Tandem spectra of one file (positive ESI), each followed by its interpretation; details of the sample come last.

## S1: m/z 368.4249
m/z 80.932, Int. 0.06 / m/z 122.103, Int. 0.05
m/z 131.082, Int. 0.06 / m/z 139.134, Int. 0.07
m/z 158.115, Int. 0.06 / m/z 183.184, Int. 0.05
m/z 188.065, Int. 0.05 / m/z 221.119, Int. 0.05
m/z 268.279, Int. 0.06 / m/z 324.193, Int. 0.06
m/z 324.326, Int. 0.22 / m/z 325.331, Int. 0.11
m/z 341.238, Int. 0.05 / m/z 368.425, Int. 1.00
Tentative composition C25H54N+. Retention time: 570 s.

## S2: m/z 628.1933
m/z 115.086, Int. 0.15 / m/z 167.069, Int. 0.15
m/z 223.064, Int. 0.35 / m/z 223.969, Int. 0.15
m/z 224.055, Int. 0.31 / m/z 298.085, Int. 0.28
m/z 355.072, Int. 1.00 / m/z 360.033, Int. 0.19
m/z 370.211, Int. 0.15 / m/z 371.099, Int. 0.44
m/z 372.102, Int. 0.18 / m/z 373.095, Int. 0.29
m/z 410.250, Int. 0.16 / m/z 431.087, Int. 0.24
Low-mass fragments fit 115.086 C5H11N2O+. No confident formula. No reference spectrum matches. Retention time: 573 s.

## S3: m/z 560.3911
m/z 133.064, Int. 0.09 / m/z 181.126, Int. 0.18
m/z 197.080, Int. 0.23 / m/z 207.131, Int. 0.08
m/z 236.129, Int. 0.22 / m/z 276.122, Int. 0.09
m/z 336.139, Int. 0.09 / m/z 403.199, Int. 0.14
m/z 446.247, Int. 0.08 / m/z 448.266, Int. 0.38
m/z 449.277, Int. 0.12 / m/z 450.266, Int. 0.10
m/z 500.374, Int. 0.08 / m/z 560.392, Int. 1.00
Tentative composition C31H55NNaO6+. A better scan would help confirm this. (p = 0.69). Retention time: 577 s.
Peak formulas, by exact mass: m/z 560.392 C31H55NNaO6+ precursor | m/z 448.266 C23H39NNaO6+ | m/z 446.247 C23H37NNaO6+ | m/z 336.139 C15H23NNaO6+ | m/z 236.129 C13H18NO3+ | m/z 197.080 C10H13O4+ | m/z 133.064 C9H9O+

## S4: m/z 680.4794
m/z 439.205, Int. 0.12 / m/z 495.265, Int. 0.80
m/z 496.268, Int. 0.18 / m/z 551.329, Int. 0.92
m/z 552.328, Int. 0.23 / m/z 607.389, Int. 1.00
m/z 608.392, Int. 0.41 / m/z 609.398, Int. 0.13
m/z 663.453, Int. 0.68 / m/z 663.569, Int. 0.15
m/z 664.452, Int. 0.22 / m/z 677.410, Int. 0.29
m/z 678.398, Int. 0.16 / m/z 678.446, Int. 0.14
Tentative composition C42H67NO4P+. Class: Organic phosphoric acids and derivatives. (p = 0.86). Retention time: 580 s.
Peak formulas, by exact mass: m/z 664.452 C41H63NO4P+ loss of CH4 | m/z 663.453 C42H64O4P+ loss of NH3 | m/z 607.389 C38H56O4P+ loss of C4H11N | m/z 551.329 C34H48O4P+ | m/z 495.265 C30H40O4P+ | m/z 439.205 C26H32O4P+

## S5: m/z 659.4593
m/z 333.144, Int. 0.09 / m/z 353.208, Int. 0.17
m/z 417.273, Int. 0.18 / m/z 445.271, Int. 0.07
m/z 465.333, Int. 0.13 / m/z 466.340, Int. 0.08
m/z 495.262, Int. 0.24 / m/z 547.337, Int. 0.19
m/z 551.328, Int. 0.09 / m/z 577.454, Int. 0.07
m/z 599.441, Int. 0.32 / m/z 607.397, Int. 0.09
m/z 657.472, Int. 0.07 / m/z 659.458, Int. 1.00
C36H64N2NaO7+; most likely C36H64N2O7 as [M+Na]+. No structure assigned. A better scan would help confirm this. (p = 0.83). Retention time: 586 s.
Peak formulas, by exact mass: m/z 659.458 C36H64N2NaO7+ precursor | m/z 547.337 C28H48N2NaO7+

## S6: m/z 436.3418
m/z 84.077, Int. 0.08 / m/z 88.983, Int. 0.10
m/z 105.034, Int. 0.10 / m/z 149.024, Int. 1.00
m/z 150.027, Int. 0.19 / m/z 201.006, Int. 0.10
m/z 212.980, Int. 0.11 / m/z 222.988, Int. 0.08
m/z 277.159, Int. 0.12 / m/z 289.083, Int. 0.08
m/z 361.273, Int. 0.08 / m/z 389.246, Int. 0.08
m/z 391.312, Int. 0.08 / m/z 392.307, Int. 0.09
Tentative composition C26H46NO4+. Class: Benzene and substituted derivatives. (p = 0.83). Retention time: 587 s.
Peak formulas, by exact mass: m/z 361.273 C23H37O3+ loss of C3H9NO | m/z 149.024 C8H5O3+ | m/z 105.034 C7H5O+

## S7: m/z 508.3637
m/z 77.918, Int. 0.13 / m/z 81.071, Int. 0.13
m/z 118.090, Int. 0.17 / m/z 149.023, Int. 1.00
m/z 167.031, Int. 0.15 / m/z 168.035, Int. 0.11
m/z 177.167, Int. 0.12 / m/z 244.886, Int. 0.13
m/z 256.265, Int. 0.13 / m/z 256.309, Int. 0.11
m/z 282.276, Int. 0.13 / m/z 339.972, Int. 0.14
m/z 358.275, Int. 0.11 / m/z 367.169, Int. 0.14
Tentative composition C29H50NO6+. Retention time: 592 s.

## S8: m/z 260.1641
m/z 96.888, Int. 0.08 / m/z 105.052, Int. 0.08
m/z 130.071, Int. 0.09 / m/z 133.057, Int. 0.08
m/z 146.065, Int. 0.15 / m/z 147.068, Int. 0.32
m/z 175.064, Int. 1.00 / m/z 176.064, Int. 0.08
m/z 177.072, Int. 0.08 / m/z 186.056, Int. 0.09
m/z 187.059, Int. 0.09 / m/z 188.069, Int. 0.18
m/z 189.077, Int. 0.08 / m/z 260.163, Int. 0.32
The ion is C16H22NO2+. A better scan would help confirm this. Retention time: 597 s.

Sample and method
Sample origin: Pseudomonas aeruginosa
Acquired on: maXis
Preparation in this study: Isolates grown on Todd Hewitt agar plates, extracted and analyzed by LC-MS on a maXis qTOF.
Material: clinical isolate from cystic fibrosis patient
Medium: Todd Hewitt agar
Project: CF Strains Todd Hewitt Agar
Keywords: Cystic fibrosis, bacterial isolates
